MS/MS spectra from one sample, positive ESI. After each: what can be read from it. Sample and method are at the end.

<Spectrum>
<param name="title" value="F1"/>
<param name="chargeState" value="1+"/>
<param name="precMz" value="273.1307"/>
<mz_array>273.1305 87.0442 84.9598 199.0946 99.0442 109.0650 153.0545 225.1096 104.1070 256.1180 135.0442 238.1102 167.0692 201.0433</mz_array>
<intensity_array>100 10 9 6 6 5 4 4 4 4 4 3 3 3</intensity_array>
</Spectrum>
Likely formula C11H22O6 ([M+Na]+, ion C11H22NaO6+). A better scan would help confirm this. Estimated probability 0.79. Retention time: 32 s.
Assigned peaks: 87.0442 C4H7O2+; 99.0442 C5H7O2+; 109.0650 C7H9O+; 135.0442 C8H7O2+; 153.0545 C8H9O3+; 167.0692 C7H12NaO3+; 199.0946 C8H16NaO4+; 225.1096 C10H18NaO4+; 273.1305 C11H22NaO6+ (precursor)

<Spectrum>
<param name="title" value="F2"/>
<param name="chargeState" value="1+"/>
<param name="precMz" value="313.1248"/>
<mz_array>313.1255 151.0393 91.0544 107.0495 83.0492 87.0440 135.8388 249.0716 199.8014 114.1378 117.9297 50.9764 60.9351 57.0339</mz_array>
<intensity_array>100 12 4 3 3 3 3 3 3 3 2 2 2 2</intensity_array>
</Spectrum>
By mass alone: 91.0544 C7H7+, 87.0440 C4H7O2+, 57.0339 C3H5O+. Formula: undetermined. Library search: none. Retention time: 32 s.

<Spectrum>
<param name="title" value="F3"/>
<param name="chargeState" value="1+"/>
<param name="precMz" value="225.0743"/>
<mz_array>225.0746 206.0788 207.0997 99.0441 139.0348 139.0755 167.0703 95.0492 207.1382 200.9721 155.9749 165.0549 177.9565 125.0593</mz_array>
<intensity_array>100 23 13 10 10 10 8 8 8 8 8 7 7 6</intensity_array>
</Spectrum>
Best ion formula, uncertain: C9H14NaO5+. A better scan would help confirm this. Retention time: 38 s.

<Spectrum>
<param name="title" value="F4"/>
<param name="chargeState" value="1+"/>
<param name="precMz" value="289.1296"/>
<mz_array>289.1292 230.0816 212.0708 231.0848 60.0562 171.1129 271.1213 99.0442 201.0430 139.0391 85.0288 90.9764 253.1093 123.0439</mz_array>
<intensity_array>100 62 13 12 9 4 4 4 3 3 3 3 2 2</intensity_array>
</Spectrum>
Best ion formula, uncertain: C14H17N4O3+. A better scan would help confirm this. Estimated probability 0.89. Retention time: 34 s.
Assigned peaks: 85.0288 C4H5O2+; 99.0442 C5H7O2+; 139.0391 C7H7O3+; 212.0708 C13H10NO2+; 230.0816 C13H12NO3+; 289.1292 C14H17N4O3+ (precursor)

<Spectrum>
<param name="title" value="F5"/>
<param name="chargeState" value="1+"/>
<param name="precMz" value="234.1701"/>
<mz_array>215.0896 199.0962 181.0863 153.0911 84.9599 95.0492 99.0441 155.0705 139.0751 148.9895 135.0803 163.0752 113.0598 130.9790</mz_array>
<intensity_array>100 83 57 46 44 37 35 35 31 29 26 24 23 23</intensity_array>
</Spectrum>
Likely formula C11H20O4 ([M+NH4]+, ion C11H24NO4+). Retention time: 32 s.

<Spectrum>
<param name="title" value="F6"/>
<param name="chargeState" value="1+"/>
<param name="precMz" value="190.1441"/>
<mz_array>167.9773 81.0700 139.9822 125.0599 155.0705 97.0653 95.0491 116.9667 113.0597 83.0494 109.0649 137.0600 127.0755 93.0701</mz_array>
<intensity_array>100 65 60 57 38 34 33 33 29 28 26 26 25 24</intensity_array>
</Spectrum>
Likely formula C9H16O3 ([M+NH4]+, ion C9H20NO3+). Estimated probability 0.90. Retention time: 34 s.
Assigned peaks: 81.0700 C6H9+; 83.0494 C5H7O+; 93.0701 C7H9+; 95.0491 C6H7O+; 97.0653 C6H9O+; 109.0649 C7H9O+; 113.0597 C6H9O2+; 127.0755 C7H11O2+

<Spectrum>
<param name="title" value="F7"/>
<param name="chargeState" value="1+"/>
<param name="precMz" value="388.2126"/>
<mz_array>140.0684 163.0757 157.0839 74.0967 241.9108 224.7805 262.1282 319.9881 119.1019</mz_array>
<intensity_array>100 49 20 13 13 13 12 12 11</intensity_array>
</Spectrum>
Best ion formula, uncertain: C22H30NO5+. A better scan would help confirm this. Some main peaks are unassigned, so the spectrum may be mixed. Retention time: 35 s.

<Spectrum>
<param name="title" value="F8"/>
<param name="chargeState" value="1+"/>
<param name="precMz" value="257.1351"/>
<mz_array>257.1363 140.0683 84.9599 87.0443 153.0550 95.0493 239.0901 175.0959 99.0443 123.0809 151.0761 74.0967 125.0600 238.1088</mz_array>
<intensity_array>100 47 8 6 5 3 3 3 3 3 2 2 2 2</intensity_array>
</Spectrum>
Best ion formula, uncertain: C11H22NaO5+. Another ion of the same compound would help confirm this. Retention time: 34 s.

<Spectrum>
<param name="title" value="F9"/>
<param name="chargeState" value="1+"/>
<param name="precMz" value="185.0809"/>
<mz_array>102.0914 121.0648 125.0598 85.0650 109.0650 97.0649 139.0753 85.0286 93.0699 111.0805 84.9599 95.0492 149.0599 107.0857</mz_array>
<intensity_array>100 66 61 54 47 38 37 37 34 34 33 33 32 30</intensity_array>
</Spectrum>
Composition C9H13O4+; not identified further. Estimated probability 0.99. Retention time: 34 s.
Assigned peaks: 85.0286 C4H5O2+; 85.0650 C5H9O+; 93.0699 C7H9+; 95.0492 C6H7O+; 97.0649 C6H9O+; 107.0857 C8H11+; 109.0650 C7H9O+; 111.0805 C7H11O+; 121.0648 C8H9O+; 125.0598 C7H9O2+; 139.0753 C8H11O2+; 149.0599 C9H9O2+

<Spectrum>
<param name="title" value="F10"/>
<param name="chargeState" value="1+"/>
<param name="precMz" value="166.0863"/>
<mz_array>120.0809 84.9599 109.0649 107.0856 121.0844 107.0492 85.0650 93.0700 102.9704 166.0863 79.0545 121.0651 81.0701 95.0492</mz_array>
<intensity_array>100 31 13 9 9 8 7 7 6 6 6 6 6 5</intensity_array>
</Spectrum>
Likely Phenylalanine, NC(Cc1ccccc1)C(=O)O (C9H11NO2, [M+H]+). Estimated probability 0.80. Retention time: 30 s.
Candidates for C9H11NO2 [M+H]+, with the chance of each: Phenylalanine, NC(Cc1ccccc1)C(=O)O: 80%; none of these: 20%
Assigned peaks: 79.0545 C6H7+ (*c1ccccc1); 81.0701 C6H9+; 85.0650 C5H9O+; 93.0700 C7H9+ (*Cc1ccccc1); 95.0492 C6H7O+; 107.0492 C7H7O+; 107.0856 C8H11+; 109.0649 C7H9O+; 120.0809 C8H10N+ phenylalanine immonium; 121.0651 C8H9O+; 166.0863 C9H12NO2+ (precursor)

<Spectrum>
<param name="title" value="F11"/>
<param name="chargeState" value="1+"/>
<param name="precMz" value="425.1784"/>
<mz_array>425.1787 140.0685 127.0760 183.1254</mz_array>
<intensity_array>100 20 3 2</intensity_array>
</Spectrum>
Composition C19H30NaO9+; not identified further. Another ion of the same compound would help confirm this. Retention time: 38 s.

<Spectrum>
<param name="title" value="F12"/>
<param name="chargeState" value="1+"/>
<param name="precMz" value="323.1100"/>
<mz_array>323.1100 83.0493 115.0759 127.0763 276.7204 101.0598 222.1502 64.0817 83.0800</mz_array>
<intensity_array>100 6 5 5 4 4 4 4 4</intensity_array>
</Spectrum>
[M+Na]+ of C14H20O7; a weak lead is Salidroside, OCC1OC(OCCc2ccc(O)cc2)C(O)C(O)C1O or something close to it. Likely class: Organooxygen compounds. Another ion of the same compound would help confirm this. Estimated probability 0.66. Retention time: 37 s.
Assigned peaks: 83.0493 C5H7O+; 101.0598 C5H9O2+; 115.0759 C6H11O2+; 127.0763 C7H11O2+; 323.1100 C14H20NaO7+ (precursor)

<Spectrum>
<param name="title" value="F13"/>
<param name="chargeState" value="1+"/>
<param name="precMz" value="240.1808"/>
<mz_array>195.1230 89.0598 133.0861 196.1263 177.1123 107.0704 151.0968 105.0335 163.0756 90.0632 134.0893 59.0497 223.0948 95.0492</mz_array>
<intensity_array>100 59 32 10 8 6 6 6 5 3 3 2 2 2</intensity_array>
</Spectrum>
Likely 3,6,9,12-Tetraoxatetradecan-1-ol, CCOCCOCCOCCOCCO (C10H22O5, [M+NH4]+). Likely class: Organooxygen compounds. Estimated probability 0.73. Retention time: 32 s.
Candidates for C10H22O5 [M+NH4]+, with the chance of each: 3,6,9,12-Tetraoxatetradecan-1-ol, CCOCCOCCOCCOCCO: 73%; none of these: 27%
Assigned peaks: 89.0598 C4H9O2+; 107.0704 C4H11O3+ (*OCCOCCO); 151.0968 C6H15O4+ (*OCCOCCOCCO); 177.1123 C8H17O4+; 195.1230 C8H19O5+

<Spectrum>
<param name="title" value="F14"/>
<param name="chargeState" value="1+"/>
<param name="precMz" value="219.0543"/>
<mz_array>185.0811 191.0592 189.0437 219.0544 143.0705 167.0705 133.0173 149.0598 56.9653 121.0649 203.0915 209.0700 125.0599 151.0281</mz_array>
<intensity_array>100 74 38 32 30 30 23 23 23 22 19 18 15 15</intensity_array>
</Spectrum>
Likely calcium adduct ion: CaC7H15O5+. A better scan would help confirm this. Estimated probability 0.95. Retention time: 37 s.

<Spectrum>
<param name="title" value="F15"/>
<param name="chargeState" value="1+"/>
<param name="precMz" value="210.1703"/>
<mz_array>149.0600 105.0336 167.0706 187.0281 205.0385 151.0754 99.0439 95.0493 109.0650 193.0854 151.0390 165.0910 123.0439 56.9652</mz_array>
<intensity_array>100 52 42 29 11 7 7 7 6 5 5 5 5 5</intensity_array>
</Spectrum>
Best ion formula, uncertain: C9H24NO4+. This spectrum alone may not be enough to confirm it. Some main peaks are unassigned, so the spectrum may be mixed. Retention time: 41 s.

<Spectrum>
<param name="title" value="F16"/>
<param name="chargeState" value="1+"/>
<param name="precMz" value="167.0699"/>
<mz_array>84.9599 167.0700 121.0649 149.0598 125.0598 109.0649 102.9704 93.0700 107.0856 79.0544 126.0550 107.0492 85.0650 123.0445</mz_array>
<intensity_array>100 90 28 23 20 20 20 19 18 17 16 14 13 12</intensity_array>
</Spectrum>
Composition C9H11O3+; not identified further. Estimated probability 0.99. Retention time: 37 s.
Assigned peaks: 79.0544 C6H7+; 85.0650 C5H9O+; 93.0700 C7H9+; 107.0492 C7H7O+; 109.0649 C7H9O+; 121.0649 C8H9O+; 123.0445 C7H7O2+; 125.0598 C7H9O2+; 149.0598 C9H9O2+; 167.0700 C9H11O3+ (precursor)

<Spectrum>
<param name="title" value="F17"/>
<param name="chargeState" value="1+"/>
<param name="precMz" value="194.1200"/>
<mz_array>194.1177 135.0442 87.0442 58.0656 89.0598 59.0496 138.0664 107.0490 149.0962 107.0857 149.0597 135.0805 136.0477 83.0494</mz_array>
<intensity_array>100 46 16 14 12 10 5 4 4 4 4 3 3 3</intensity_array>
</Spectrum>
Likely formula C11H15NO2 ([M+H]+, ion C11H16NO2+). Estimated probability 0.86. Retention time: 38 s.
Assigned peaks: 58.0656 C3H8N+; 59.0496 C3H7O+; 83.0494 C5H7O+; 87.0442 C4H7O2+; 107.0490 C7H7O+; 107.0857 C8H11+; 135.0442 C8H7O2+; 135.0805 C9H11O+; 149.0597 C9H9O2+; 149.0962 C10H13O+; 194.1177 C11H16NO2+ (precursor)

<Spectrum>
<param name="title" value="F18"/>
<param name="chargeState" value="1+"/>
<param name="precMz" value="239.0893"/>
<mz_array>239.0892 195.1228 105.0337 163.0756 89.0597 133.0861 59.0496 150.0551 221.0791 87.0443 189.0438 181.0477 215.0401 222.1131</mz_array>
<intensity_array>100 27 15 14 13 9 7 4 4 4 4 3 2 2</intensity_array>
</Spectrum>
Best ion formula, uncertain: C10H16NaO5+. A better scan would help confirm this. Estimated probability 0.76. Retention time: 36 s.
Assigned peaks: 59.0496 C3H7O+; 87.0443 C4H7O2+; 89.0597 C4H9O2+; 105.0337 C7H5O+; 133.0861 C6H13O3+; 163.0756 C10H11O2+; 181.0477 C7H10NaO4+; 221.0791 C10H14NaO4+; 239.0892 C10H16NaO5+ (precursor)

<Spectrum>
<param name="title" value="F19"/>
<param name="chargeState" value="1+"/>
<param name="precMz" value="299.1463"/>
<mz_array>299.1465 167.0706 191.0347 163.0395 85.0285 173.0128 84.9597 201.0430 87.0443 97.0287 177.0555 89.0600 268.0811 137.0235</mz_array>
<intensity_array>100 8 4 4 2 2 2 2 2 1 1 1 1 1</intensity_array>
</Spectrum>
By mass alone: 89.0600 C4H9O2+, 87.0443 C4H7O2+, 85.0285 C4H5O2+. Formula: undetermined. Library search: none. Retention time: 31 s.

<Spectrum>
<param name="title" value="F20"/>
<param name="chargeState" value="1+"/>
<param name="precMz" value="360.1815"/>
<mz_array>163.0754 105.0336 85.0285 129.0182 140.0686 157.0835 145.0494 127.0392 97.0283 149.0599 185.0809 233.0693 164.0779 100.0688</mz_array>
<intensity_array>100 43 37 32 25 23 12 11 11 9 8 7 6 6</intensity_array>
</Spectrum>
Likely formula C20H22O5 ([M+NH4]+, ion C20H26NO5+). Likely class: Benzene and substituted derivatives. Estimated probability 0.87. Retention time: 36 s.
Candidates for C20H22O5 [M+NH4]+, with the chance of each: Di(propylene glycol) dibenzoate, CC(COCC(C)OC(=O)c1ccccc1)OC(=O)c1ccccc1: 30%; 2-(2-benzoyloxypropoxy)propyl benzoate, CC(COC(=O)c1ccccc1)OCC(C)OC(=O)c1ccccc1: 14%; 3-(3-benzoyloxypropoxy)propyl benzoate, O=C(OCCCOCCCOC(=O)c1ccccc1)c1ccccc1: 8%; 2-(1-benzoyloxypropan-2-yloxy)propyl benzoate, CC(COC(=O)c1ccccc1)OC(C)COC(=O)c1ccccc1: 7%; none of these: 41%
Assigned peaks: 85.0285 C4H5O2+; 97.0283 C5H5O2+; 105.0336 C7H5O+; 127.0392 C6H7O3+; 129.0182 C5H5O4+; 145.0494 C6H9O4+; 149.0599 C9H9O2+; 163.0754 C10H11O2+; 185.0809 C9H13O4+

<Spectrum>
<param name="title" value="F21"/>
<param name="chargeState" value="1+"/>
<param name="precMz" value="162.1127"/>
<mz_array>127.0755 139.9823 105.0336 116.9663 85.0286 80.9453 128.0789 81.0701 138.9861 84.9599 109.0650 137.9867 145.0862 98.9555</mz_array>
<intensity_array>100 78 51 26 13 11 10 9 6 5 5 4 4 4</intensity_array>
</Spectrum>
Likely formula C7H12O3 ([M+NH4]+, ion C7H16NO3+). Some main peaks are unassigned, so the spectrum may be mixed. Retention time: 34 s.

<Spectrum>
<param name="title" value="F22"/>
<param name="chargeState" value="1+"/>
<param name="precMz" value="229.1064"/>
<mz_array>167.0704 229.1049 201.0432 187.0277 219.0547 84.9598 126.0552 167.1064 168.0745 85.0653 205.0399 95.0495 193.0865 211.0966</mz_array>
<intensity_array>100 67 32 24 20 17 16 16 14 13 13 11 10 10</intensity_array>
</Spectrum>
Precursor loses H2O to 211.0966, 2 H2O to 193.0865. By mass alone: 85.0653 C5H9O+. Formula: undetermined. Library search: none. Retention time: 40 s.

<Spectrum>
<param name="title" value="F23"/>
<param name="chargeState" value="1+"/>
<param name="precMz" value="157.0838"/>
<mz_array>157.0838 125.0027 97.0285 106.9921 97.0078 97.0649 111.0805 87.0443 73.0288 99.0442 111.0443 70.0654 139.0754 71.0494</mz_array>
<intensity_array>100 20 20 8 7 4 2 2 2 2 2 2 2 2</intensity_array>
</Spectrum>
Best ion formula, uncertain: C6H14NaO3+. Retention time: 37 s.

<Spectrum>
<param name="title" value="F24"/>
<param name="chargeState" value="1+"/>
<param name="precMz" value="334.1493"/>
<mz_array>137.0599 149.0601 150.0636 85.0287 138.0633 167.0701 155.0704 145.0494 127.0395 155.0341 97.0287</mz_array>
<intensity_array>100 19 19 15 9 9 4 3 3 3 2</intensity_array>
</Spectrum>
[M+NH4]+ of C14H20O8; probably 2-Hydroxy-4-(2-hydroxyethyl)phenyl-beta-D-glucopyranoside, OCCc1ccc(OC2OC(CO)C(O)C(O)C2O)c(O)c1 or a near isomer. Likely class: Organooxygen compounds. Estimated probability 0.79. Retention time: 34 s.
Assigned peaks: 85.0287 C4H5O2+; 137.0599 C8H9O2+; 149.0601 C9H9O2+; 155.0704 C8H11O3+; 167.0701 C9H11O3+

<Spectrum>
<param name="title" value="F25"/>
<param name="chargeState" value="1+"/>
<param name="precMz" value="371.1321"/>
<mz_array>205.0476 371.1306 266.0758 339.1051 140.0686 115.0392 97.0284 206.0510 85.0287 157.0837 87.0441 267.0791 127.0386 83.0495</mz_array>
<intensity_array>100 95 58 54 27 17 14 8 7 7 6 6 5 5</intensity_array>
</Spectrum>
Precursor loses CH4O to 339.1051. By mass alone: 115.0392 C5H7O3+, 87.0441 C4H7O2+, 85.0287 C4H5O2+. Formula: undetermined. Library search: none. Retention time: 33 s.

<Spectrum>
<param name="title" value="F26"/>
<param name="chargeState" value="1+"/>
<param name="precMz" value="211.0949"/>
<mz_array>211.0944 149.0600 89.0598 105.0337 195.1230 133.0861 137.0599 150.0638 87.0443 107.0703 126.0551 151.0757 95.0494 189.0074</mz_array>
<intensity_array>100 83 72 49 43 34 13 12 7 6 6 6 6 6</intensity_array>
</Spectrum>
By mass alone: 107.0703 C4H11O3+, 89.0598 C4H9O2+, 87.0443 C4H7O2+. Formula: undetermined. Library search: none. Retention time: 32 s.

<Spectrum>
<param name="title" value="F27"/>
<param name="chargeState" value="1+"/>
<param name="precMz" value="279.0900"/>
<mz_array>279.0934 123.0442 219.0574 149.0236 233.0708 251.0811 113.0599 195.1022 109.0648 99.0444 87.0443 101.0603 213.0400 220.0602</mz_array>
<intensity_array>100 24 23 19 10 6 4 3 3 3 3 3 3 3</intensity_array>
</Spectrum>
By mass alone: 101.0603 C5H9O2+, 87.0443 C4H7O2+. Formula: undetermined. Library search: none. Retention time: 31 s.

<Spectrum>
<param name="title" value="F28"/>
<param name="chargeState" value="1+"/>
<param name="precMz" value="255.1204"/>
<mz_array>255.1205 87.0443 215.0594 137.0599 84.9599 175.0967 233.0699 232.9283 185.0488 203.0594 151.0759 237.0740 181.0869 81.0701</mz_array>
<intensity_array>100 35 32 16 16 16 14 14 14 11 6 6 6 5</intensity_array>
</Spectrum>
Best ion formula, uncertain: C11H20NaO5+. Retention time: 36 s.

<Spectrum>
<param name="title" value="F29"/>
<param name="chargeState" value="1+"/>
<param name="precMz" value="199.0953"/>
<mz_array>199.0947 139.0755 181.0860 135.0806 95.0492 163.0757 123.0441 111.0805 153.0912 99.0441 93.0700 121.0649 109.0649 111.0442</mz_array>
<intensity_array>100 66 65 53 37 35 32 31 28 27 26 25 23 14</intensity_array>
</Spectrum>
Precursor loses H2O to 181.0860, CH2O2 to 153.0912, CH2O2 + H2O to 135.0806. By mass alone: 93.0700 C7H9+. Formula: undetermined. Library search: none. Retention time: 39 s.

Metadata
Species: Homo sapiens
MS platform: Q Exactive
Extract: ethanol-water (9:1)
Time: day 1
Method: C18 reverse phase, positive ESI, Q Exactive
Material: arm skin swab
